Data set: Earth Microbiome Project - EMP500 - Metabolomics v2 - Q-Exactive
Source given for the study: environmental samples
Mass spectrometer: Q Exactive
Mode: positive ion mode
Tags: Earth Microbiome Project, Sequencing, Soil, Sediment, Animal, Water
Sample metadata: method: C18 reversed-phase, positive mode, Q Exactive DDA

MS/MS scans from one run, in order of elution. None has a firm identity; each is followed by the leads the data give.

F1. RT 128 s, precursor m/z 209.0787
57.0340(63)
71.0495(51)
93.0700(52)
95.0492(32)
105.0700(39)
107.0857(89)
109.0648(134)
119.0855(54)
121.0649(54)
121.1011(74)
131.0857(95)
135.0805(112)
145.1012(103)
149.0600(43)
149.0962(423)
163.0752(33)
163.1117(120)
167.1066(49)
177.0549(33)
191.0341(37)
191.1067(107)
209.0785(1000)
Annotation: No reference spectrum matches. No confident formula. Small ions: 109.0648 C7H9O+, 107.0857 C8H11+, 95.0492 C6H7O+, 93.0700 C7H9+, 71.0495 C4H7O+, 57.0340 C3H5O+.

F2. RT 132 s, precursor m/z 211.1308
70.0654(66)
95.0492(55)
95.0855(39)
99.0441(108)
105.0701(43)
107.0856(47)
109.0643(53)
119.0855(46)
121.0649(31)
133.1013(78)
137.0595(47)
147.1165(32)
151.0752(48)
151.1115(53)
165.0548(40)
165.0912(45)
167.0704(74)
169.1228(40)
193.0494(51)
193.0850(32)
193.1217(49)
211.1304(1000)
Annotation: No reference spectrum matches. No confident formula. Small ions: 169.1228 C10H17O2+, 165.0912 C10H13O2+, 151.1115 C10H15O+, 147.1165 C11H15+, 109.0643 C7H9O+.

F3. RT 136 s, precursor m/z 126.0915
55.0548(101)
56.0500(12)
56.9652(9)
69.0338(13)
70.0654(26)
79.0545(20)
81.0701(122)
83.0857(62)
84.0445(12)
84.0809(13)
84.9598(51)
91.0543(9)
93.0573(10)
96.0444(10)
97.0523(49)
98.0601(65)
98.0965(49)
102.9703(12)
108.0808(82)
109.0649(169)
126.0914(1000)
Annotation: C7H12NO+; most likely C7H11NO as [M+H]+. No structure assigned.
Ranked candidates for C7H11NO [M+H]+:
4-ethyl-3-methyl-1,2-dihydropyrrol-5-one, CCC1=C(C)CNC1=O, p=0.17
4-propyl-1,2-dihydropyrrol-5-one, CCCC1=CCNC1=O, p=0.08
none of these, p=0.75
Assigned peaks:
55.0548 = C4H7+ (C3H5NO lost)
56.0500 = C3H6N+ (C4H6O lost)
69.0338 = C4H5O+ (C3H7N lost)
70.0654 = C4H8N+ (C3H4O lost)
79.0545 = C6H7+ (CH5NO lost)
81.0701 = C6H9+ (CH3NO lost)
83.0857 = C6H11+ (HNCO lost)
84.0445 = C4H6NO+ (C3H6 lost)
84.0809 = C5H10N+ (C2H2O lost)
91.0543 = C7H7+ (H2O + NH3 lost)
96.0444 = C5H6NO+ (C2H6 lost)
98.0601 = C5H8NO+ (C2H4 lost)
98.0965 = C6H12N+ (CO lost)
108.0808 = C7H10N+ (H2O lost)
109.0649 = C7H9O+ (NH3 lost)
126.0914 = C7H12NO+ precursor

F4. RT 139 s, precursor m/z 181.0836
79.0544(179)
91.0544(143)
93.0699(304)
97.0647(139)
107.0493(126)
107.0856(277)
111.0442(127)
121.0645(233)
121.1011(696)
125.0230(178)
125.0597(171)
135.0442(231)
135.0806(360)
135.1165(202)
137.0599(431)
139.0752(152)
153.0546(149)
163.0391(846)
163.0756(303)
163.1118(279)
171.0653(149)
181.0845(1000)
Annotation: Best ion formula, uncertain: C10H13O3+.
Assigned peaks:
79.0544 = C6H7+
91.0544 = C7H7+ (C3H6O3 lost)
93.0699 = C7H9+ (C3H4O3 lost)
97.0647 = C6H9O+ (C4H4O2 lost)
107.0493 = C7H7O+ (C3H6O2 lost)
107.0856 = C8H11+ (C2H2O3 lost)
111.0442 = C6H7O2+ (C4H6O lost)
121.0645 = C8H9O+ (C2H4O2 lost)
125.0230 = C6H5O3+ (C4H8 lost)
125.0597 = C7H9O2+ (C3H4O lost)
135.0442 = C8H7O2+ (C2H6O lost)
135.0806 = C9H11O+ (CH2O2 lost)
137.0599 = C8H9O2+ (C2H4O lost)
139.0752 = C8H11O2+ (C2H2O lost)
153.0546 = C8H9O3+ (C2H4 lost)
163.0756 = C10H11O2+ (H2O lost)
181.0845 = C10H13O3+ precursor

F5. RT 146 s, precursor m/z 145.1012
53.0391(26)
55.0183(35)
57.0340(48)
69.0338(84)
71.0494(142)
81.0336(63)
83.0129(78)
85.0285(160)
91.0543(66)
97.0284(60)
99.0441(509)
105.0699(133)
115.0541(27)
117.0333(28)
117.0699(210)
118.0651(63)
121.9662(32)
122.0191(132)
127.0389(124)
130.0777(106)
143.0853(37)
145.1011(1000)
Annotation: Best ion formula, uncertain: C11H13+.

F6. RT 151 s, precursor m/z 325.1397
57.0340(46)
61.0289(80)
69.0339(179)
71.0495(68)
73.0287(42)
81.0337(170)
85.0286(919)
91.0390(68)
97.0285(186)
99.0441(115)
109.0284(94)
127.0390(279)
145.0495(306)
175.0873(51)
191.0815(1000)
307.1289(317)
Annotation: Likely Quinoxalinedione + 2Methyl +, Cc1cc2[nH]c(=O)c(=O)n(CC(O)C(O)C(O)CO)c2cc1C (C15H20N2O6, [M+H]+). Class: Diazanaphthalenes.
Ranked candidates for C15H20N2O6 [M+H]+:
Quinoxalinedione + 2Methyl +, Cc1cc2[nH]c(=O)c(=O)n(CC(O)C(O)C(O)CO)c2cc1C, p=0.74
none of these, p=0.26
Assigned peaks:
57.0340 = C3H5O+
61.0289 = C2H5O2+
69.0339 = C4H5O+
71.0495 = C4H7O+
73.0287 = C3H5O2+
81.0337 = C5H5O+
85.0286 = C4H5O2+
91.0390 = C3H7O3+
97.0285 = C5H5O2+
99.0441 = C5H7O2+
109.0284 = C6H5O2+
127.0390 = C6H7O3+
145.0495 = C6H9O4+
175.0873 = C10H11N2O+
191.0815 = C10H11N2O2+ from *n1c(=O)c(=O)[nH]c2cc(C)c(C)cc21
307.1289 = C15H19N2O5+ (H2O lost)

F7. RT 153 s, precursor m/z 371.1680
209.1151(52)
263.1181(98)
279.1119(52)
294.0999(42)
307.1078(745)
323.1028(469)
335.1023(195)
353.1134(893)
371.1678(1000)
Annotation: Best ion formula, uncertain: C17H24N4NaO4+. This ion alone may not settle the call.

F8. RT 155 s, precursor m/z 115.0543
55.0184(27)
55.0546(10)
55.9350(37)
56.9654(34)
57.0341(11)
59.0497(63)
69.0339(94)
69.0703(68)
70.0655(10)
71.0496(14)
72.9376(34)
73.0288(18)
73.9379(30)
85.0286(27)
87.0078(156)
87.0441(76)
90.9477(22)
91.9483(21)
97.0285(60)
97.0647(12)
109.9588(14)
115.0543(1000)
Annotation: Reads as inorganic or metal-containing ion. A better scan would help confirm this.

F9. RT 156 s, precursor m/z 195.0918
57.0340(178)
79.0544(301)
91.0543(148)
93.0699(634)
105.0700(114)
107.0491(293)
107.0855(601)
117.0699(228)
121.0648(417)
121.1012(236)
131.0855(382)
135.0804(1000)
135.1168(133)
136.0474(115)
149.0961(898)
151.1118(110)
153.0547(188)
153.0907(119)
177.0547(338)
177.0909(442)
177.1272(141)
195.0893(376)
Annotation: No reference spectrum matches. No confident formula. Small ions: 135.1168 C10H15+, 131.0855 C10H11+, 121.1012 C9H13+, 117.0699 C9H9+, 107.0855 C8H11+, 105.0700 C8H9+, 93.0699 C7H9+, 91.0543 C7H7+, 79.0544 C6H7+, 57.0340 C3H5O+.

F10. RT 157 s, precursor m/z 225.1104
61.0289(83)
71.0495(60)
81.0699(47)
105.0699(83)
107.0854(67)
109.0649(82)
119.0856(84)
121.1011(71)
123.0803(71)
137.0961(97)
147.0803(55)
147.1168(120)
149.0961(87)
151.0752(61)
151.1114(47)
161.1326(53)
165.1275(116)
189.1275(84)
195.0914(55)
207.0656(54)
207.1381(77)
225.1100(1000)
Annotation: Best ion formula, uncertain: C10H18NaO4+. The call may need more than this one scan.
Assigned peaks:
61.0289 = C2H5O2+
71.0495 = C4H7O+
81.0699 = C6H9+
105.0699 = C8H9+
107.0854 = C8H11+
109.0649 = C7H9O+
119.0856 = C9H11+
121.1011 = C9H13+
123.0803 = C8H11O+
137.0961 = C9H13O+ (CH5NaO3 lost)
147.0803 = C10H11O+ (H7NaO3 lost)
149.0961 = C10H13O+ (H5NaO3 lost)
151.0752 = C9H11O2+ (CH7NaO2 lost)
151.1114 = C10H15O+ (H3NaO3 lost)
225.1100 = C10H18NaO4+ precursor

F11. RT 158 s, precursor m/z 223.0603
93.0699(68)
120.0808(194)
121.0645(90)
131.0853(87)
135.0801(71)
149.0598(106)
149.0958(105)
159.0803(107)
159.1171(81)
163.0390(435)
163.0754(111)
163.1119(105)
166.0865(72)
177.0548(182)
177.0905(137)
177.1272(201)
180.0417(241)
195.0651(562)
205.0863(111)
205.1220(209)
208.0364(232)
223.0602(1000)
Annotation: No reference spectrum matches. Ranked ion formulas (unconfirmed): C11H11O5+ (59% of fragment height). If right, neutral C11H10O5, [M+H]+. Assuming C11H11O5+: fragments: 195.0651 C10H11O4+, 177.0548 C10H9O3+, 163.0390 C9H7O3+, 149.0598 C9H9O2+, 135.0801 C9H11O+, 121.0645 C8H9O+, 93.0699 C7H9+. Losses from the precursor: CO to 195.0651, CH2O2 to 177.0548, C2H4O2 to 163.0390, C2H2O3 to 149.0598.

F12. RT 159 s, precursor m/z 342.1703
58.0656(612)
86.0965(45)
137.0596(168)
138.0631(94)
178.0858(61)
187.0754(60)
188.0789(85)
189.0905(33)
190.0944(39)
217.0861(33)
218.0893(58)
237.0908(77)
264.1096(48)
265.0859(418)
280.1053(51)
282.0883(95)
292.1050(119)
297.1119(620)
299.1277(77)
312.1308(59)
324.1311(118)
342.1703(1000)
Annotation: Composition C20H24NO4+; not identified further.
Ranked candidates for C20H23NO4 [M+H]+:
Magnoflorine, COc1cc2c3c(c1[O-])-c1c(ccc(OC)c1O)CC3[N+](C)(C)CC2, p=0.30
none of these, p=0.70
Assigned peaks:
58.0656 = C3H8N+
86.0965 = C5H12N+
137.0596 = C8H9O2+
178.0858 = C10H12NO2+
187.0754 = C12H11O2+
189.0905 = C12H13O2+
217.0861 = C13H13O3+
237.0908 = C16H13O2+
265.0859 = C17H13O3+ (C3H11NO lost)
282.0883 = C17H14O4+•
297.1119 = C18H17O4+ (C2H7N lost)
299.1277 = C18H19O4+ (C2H5N lost)
342.1703 = C20H24NO4+ precursor

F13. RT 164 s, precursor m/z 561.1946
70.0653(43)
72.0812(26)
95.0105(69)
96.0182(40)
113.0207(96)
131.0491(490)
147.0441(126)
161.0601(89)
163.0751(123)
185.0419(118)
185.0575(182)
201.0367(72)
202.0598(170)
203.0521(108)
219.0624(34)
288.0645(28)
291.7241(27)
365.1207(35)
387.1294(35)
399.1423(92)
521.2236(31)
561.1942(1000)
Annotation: [M+Na]+ of C26H34O12; a weak lead is COc1cc(C(OC2OC(CO)C(O)C(O)C2O)C(CO)Oc2ccc(C=CCO)cc2OC)ccc1O or something close to it.
Ranked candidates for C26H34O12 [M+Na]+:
COc1ccc(C(OC2OC(CO)C(O)C(O)C2O)C(CO)Oc2ccc(C=CCO)cc2OC)cc1O, p=0.09
COc1cc(C(OC2OC(CO)C(O)C(O)C2O)C(CO)Oc2ccc(C=CCO)cc2OC)ccc1O, p=0.08
none of these, p=0.83
Assigned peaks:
95.0105 = C3H4NaO2+
113.0207 = C3H6NaO3+
131.0491 = C9H7O+
147.0441 = C9H7O2+
161.0601 = C10H9O2+
163.0751 = C10H11O2+
185.0419 = C6H10NaO5+
185.0575 = C10H10NaO2+
201.0367 = C6H10NaO6+
202.0598 = C10H11NaO3+•
203.0521 = C6H12NaO6+
219.0624 = C10H12NaO4+
365.1207 = C16H22NaO8+
387.1294 = C17H23O10+
399.1423 = C20H24NaO7+
561.1942 = C26H34NaO12+ precursor

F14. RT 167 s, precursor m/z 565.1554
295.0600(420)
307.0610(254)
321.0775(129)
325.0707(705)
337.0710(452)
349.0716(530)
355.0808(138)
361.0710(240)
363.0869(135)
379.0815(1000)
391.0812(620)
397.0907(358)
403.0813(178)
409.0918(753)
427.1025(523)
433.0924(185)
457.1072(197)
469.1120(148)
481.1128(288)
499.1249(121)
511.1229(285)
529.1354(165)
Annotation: Composition C26H29O14+; not identified further. Class: Flavonoids.
Assigned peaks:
295.0600 = C17H11O5+
307.0610 = C18H11O5+
325.0707 = C18H13O6+
337.0710 = C19H13O6+
355.0808 = C19H15O7+
397.0907 = C21H17O8+
403.0813 = C23H15O7+
427.1025 = C22H19O9+
433.0924 = C24H17O8+
469.1120 = C24H21O10+ (C2H8O4 lost)
481.1128 = C25H21O10+ (CH8O4 lost)
499.1249 = C25H23O11+ (CH6O3 lost)
511.1229 = C26H23O11+ (3 H2O lost)
529.1354 = C26H25O12+ (2 H2O lost)

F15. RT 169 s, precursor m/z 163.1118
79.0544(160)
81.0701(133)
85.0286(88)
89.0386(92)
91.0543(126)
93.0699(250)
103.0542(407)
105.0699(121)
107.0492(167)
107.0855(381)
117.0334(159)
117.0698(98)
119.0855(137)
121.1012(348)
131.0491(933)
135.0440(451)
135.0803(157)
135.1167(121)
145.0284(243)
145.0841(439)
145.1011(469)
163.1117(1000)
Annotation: Composition C11H15O+; not identified further.
Assigned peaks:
79.0544 = C6H7+ (C5H8O lost)
81.0701 = C6H9+ (C5H6O lost)
89.0386 = C7H5+ (C4H10O lost)
91.0543 = C7H7+ (C4H8O lost)
93.0699 = C7H9+ (C4H6O lost)
103.0542 = C8H7+ (C3H8O lost)
105.0699 = C8H9+ (C3H6O lost)
107.0492 = C7H7O+ (C4H8 lost)
107.0855 = C8H11+ (C3H4O lost)
117.0698 = C9H9+ (C2H6O lost)
119.0855 = C9H11+ (C2H4O lost)
121.1012 = C9H13+ (C2H2O lost)
135.0803 = C9H11O+ (C2H4 lost)
135.1167 = C10H15+ (CO lost)
145.1011 = C11H13+ (H2O lost)
163.1117 = C11H15O+ precursor

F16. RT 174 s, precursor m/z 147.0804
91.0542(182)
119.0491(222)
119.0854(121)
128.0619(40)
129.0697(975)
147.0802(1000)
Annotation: Composition C10H11O+; not identified further. A better scan would help confirm this.
Assigned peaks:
91.0542 = C7H7+ (C3H4O lost)
119.0491 = C8H7O+ (C2H4 lost)
119.0854 = C9H11+ (CO lost)
129.0697 = C10H9+ (H2O lost)
147.0802 = C10H11O+ precursor

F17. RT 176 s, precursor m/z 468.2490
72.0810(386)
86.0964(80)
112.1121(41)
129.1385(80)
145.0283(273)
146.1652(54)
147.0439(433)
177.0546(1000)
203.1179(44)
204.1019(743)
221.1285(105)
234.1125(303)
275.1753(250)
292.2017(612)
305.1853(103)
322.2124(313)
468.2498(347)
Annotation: [M+H]+ of C26H33N3O5; a weak lead is COc1cc(C=CC(=O)NCCCCN(CCCN)C(=O)C=Cc2ccc(O)cc2)ccc1O or something close to it.
Ranked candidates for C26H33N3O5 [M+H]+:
COc1cc(C=CC(=O)NCCCCN(CCCN)C(=O)C=Cc2ccc(O)cc2)ccc1O, p=0.12
COc1cc(C=CC(=O)NCCCCNCCCNC(=O)C=Cc2ccc(O)cc2)ccc1O, p=0.11
COc1cc(C=CC(=O)N(CCCCN)CCCNC(=O)C=Cc2ccc(O)cc2)ccc1O, p=0.10
COc1cc(C=CC(=O)NCCCNCCCCNC(=O)C=Cc2ccc(O)cc2)ccc1O, p=0.05
none of these, p=0.62
Assigned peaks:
72.0810 = C4H10N+
86.0964 = C5H12N+
112.1121 = C7H14N+
129.1385 = C7H17N2+
145.0283 = C9H5O2+
146.1652 = C7H20N3+
147.0439 = C9H7O2+
177.0546 = C10H9O3+
203.1179 = C12H15N2O+
204.1019 = C12H14NO2+
221.1285 = C12H17N2O2+
234.1125 = C13H16NO3+
275.1753 = C16H23N2O2+
292.2017 = C16H26N3O2+
305.1853 = C17H25N2O3+
322.2124 = C17H28N3O3+
468.2498 = C26H34N3O5+ precursor

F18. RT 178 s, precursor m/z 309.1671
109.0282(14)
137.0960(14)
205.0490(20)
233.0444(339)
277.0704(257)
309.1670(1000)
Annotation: Best ion formula, uncertain: C15H26NaO5+. This ion alone may not settle the call.

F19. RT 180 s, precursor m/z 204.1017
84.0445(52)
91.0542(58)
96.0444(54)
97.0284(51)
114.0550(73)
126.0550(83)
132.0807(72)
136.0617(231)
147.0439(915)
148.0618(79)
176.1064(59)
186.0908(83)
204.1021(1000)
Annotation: Composition C12H14NO2+; not identified further. A better scan would help confirm this.
Assigned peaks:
84.0445 = C4H6NO+
91.0542 = C7H7+
96.0444 = C5H6NO+
97.0284 = C5H5O2+
114.0550 = C5H8NO2+ (C7H6 lost)
126.0550 = C6H8NO2+ (C6H6 lost)
132.0807 = C9H10N+ (C3H4O2 lost)
147.0439 = C9H7O2+ (C3H7N lost)
176.1064 = C11H14NO+ (CO lost)
186.0908 = C12H12NO+ (H2O lost)
204.1021 = C12H14NO2+ precursor

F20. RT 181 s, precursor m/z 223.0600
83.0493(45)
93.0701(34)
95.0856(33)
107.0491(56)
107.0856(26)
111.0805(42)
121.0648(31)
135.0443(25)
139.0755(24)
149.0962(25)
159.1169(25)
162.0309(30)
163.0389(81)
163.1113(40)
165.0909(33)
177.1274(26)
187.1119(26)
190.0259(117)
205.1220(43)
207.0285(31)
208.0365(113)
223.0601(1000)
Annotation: [M+H]+ of C11H10O5; a weak lead is Fraxidin, COc1cc2ccc(=O)oc2c(O)c1OC or something close to it. Class: Coumarins and derivatives.
Ranked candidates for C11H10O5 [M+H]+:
Fraxidin, COc1cc2ccc(=O)oc2c(O)c1OC, p=0.12
Isofraxidin, COc1cc2ccc(=O)oc2c(OC)c1O, p=0.07
none of these, p=0.81
Assigned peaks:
83.0493 = C5H7O+
93.0701 = C7H9+
107.0491 = C7H7O+
107.0856 = C8H11+
121.0648 = C8H9O+
135.0443 = C8H7O2+ (C3H4O3 lost)
139.0755 = C8H11O2+ (C3O3 lost)
162.0309 = C9H6O3+•
163.0389 = C9H7O3+ (C2H4O2 lost)
190.0259 = C10H6O4+•
207.0285 = C10H7O5+ (CH4 lost)
208.0365 = C10H8O5+•
223.0601 = C11H11O5+ precursor

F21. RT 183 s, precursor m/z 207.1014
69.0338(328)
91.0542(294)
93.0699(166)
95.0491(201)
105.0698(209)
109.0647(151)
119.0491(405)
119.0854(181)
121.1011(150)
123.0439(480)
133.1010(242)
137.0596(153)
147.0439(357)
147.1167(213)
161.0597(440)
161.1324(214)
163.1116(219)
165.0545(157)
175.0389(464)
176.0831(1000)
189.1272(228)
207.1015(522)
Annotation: Tentatively 3,4,5-Trimethoxycinnamyl alcohol, COc1cc(C=CCO)cc(OC)c1OC (C12H16O4, [M+H-H2O]+).
Ranked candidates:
3,4,5-Trimethoxycinnamyl alcohol, COc1cc(C=CCO)cc(OC)c1OC as [M+H-H2O]+, p=0.54
6,8-dimethoxy-4-methyl-4H-chromene, COc1cc(OC)c2c(c1)C(C)C=CO2 as [M+H]+, p=0.04
none of these, p=0.42
Assigned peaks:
69.0338 = C4H5O+
91.0542 = C7H7+
93.0699 = C7H9+
95.0491 = C6H7O+
105.0698 = C8H9+
109.0647 = C7H9O+ (C5H6O2 lost)
119.0491 = C8H7O+ (C4H8O2 lost)
119.0854 = C9H11+ (C3H4O3 lost)
121.1011 = C9H13+ (C3H2O3 lost)
123.0439 = C7H7O2+ (C5H8O lost)
133.1010 = C10H13+ (C2H2O3 lost)
137.0596 = C8H9O2+ (C4H6O lost)
147.0439 = C9H7O2+ (C3H8O lost)
161.0597 = C10H9O2+ (C2H6O lost)
163.1116 = C11H15O+ (CO2 lost)
165.0545 = C9H9O3+ (C3H6 lost)
176.0831 = C11H12O2+•
207.1015 = C12H15O3+ precursor

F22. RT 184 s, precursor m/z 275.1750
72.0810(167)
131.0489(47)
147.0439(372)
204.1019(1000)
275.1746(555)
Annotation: Likely O=C(C=Cc1ccc(O)cc1)NCCCN1CCCC1 (C16H22N2O2, [M+H]+).
Ranked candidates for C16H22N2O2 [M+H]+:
O=C(C=Cc1ccc(O)cc1)NCCCN1CCCC1, p=0.73
none of these, p=0.27
Assigned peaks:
72.0810 = C4H10N+ from *N1CCCC1
131.0489 = C9H7O+
147.0439 = C9H7O2+ coumaroyl acylium
204.1019 = C12H14NO2+ from *CCCNC(=O)C=Cc1ccc(O)cc1
275.1746 = C16H23N2O2+ precursor
